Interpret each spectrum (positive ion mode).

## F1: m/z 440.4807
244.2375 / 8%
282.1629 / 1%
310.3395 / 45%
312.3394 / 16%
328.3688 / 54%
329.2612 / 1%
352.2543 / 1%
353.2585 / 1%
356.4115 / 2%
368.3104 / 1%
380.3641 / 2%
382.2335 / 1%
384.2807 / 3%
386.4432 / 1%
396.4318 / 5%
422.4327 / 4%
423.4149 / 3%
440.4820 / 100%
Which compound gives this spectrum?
Composition C29H62NO+; not identified further. A better scan would help confirm this. Elutes at 68.8 min.

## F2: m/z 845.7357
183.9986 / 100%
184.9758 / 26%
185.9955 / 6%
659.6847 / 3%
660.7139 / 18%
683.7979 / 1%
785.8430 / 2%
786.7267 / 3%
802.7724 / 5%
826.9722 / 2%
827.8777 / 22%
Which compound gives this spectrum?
Best ion formula, uncertain: C49H100N2O6P+. The selected precursor is its M+2 isotope peak. Elutes at 64.8 min.

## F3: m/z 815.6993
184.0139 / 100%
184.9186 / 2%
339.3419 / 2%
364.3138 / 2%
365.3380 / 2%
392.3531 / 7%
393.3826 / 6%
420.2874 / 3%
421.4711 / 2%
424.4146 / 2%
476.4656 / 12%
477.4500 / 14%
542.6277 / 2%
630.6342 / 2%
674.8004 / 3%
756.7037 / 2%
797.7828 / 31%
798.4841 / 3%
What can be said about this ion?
Best ion formula, uncertain: C47H96N2O6P+. A better scan would help confirm this. Elutes at 68.5 min.

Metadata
Organism: Homo sapiens
MS platform: LTQ Orbitrap Velos
Time: 18 hours
Material: Calu-3 2B4 cells
Method: lipidomics, positive mode
Treatment: mock infection
Project: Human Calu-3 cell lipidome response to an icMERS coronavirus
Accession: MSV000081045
